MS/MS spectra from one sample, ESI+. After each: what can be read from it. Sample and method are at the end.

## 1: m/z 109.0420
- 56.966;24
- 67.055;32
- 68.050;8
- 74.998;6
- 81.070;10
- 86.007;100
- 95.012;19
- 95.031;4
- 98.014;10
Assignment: Unassigned. It comes off at 305 s.

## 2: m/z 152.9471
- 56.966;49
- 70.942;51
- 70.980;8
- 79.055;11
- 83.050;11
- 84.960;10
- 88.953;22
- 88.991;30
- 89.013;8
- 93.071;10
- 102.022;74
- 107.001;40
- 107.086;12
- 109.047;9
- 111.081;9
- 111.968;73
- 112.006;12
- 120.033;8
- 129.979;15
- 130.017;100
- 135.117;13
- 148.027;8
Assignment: No confident match or formula. It comes off at 302 s.

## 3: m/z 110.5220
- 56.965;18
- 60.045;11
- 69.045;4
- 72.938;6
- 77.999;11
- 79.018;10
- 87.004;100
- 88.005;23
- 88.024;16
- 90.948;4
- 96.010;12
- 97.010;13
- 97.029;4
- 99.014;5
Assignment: Not annotated. It comes off at 312 s.

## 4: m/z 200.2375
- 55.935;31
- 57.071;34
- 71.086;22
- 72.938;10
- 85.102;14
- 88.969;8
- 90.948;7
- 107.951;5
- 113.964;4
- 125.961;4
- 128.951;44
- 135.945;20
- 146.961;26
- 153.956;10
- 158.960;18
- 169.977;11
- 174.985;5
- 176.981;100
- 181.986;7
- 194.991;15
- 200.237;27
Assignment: Ion formula probably C13H30N+. The call may need more than this one scan. Some main peaks are unassigned, so the spectrum may be mixed. It comes off at 326 s.

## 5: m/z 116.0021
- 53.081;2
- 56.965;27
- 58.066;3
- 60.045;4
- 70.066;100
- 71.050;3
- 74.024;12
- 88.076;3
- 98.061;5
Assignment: No confident match or formula. It comes off at 314 s.

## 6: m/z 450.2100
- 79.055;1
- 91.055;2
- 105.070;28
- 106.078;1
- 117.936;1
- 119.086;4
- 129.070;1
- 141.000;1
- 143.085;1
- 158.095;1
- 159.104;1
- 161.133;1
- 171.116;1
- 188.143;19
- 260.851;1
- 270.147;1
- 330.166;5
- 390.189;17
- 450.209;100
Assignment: Ranked ion formulas (unconfirmed): C21H33NNaO8+, score 0.42. Mass differences fit C2H4O2 to 390.189. Fragments with one fitting formula: 119.086 C9H11+, 105.070 C8H9+, 91.055 C7H7+. It comes off at 317 s.

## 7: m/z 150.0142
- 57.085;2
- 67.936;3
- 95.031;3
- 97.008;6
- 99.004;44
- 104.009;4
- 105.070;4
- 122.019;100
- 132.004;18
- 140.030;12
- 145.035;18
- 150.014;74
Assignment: Mass differences fit H2O to 132.004, CO to 122.019. It comes off at 301 s.

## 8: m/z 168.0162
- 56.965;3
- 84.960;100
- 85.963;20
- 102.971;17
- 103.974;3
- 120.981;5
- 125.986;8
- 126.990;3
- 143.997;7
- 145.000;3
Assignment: Likely inorganic or metal-containing ion. It comes off at 319 s.

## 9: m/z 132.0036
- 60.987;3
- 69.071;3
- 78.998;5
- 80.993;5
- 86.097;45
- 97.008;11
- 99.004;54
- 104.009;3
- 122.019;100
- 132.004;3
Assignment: Probably not a sample metabolite as such: magnesium adduct ion, MgC4H5O2Na+. It comes off at 310 s.

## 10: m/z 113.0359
- 59.061;1
- 60.045;1
- 67.055;2
- 68.050;4
- 69.034;28
- 70.029;42 C3H4NO+ loss of HNCO
- 86.061;2
- 90.001;4
- 95.024;4 C4H3N2O+ loss of H2O
- 96.008;26 C4H2NO2+ loss of NH3
- 113.035;100 C4H5N2O2+ precursor
Assignment: [M+H]+ of C4H4N2O2; best candidate, uncertain: Uracil, O=c1cc[nH]c(=O)[nH]1. It comes off at 300 s.
Possible structures for C4H4N2O2 [M+H]+ (probability): Uracil, O=c1cc[nH]c(=O)[nH]1, p=52%; something else, p=48%

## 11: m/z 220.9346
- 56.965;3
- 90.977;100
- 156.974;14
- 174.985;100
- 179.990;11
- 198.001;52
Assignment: Likely inorganic or metal-containing ion. It comes off at 312 s.

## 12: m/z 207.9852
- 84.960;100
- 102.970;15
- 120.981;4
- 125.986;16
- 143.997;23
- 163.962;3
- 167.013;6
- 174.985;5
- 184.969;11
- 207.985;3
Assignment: Likely inorganic or metal-containing ion. It comes off at 299 s.

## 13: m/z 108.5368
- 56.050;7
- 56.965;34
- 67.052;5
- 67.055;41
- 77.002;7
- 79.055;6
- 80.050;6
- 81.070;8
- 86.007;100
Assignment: Not annotated. It comes off at 315 s.

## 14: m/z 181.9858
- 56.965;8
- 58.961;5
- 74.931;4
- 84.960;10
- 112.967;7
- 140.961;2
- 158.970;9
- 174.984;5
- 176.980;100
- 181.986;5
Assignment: Likely inorganic or metal-containing ion. It comes off at 303 s.

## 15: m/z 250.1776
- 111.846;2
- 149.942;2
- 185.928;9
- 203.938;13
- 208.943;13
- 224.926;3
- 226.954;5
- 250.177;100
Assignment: Likely inorganic or metal-containing ion. It comes off at 306 s.

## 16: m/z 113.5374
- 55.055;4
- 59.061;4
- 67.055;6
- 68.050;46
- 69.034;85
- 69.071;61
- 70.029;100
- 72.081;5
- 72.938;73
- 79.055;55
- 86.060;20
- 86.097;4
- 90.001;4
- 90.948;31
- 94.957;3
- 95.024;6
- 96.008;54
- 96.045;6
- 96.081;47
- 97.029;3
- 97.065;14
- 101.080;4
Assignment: No confident match or formula. It comes off at 308 s.

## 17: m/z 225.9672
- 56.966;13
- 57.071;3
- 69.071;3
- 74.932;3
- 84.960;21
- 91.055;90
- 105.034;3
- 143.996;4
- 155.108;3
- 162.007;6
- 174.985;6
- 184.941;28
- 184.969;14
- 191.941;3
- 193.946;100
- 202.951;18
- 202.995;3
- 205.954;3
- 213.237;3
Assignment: Likely inorganic or metal-containing ion. It comes off at 310 s.

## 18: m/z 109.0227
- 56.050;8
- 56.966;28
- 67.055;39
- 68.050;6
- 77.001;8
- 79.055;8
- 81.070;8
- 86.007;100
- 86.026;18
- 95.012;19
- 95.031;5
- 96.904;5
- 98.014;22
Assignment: Not annotated. It comes off at 308 s.

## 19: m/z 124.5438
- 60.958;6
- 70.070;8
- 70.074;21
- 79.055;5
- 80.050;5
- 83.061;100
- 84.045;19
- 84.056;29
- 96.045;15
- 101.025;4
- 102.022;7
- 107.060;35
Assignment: No annotation. It comes off at 306 s.

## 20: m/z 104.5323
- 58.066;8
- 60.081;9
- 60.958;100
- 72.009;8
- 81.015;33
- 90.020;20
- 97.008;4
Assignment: No confident match or formula. It comes off at 327 s.

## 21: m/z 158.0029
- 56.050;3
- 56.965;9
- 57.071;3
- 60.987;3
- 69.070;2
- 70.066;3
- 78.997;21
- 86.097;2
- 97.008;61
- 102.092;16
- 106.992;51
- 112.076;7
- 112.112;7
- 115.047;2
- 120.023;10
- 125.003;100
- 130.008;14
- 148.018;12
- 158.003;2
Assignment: Mass differences fit CO to 130.008. It comes off at 314 s.

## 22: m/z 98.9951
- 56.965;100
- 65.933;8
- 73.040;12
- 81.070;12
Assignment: Likely inorganic or metal-containing ion. It comes off at 323 s.

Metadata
Mass spectrometer: Q Exactive Plus
Study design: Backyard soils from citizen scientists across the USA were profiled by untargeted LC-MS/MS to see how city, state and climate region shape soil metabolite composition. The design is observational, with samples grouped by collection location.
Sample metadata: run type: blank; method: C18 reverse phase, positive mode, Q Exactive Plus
Data set: Universtiy of Oklahoma USA soils 2019
Repository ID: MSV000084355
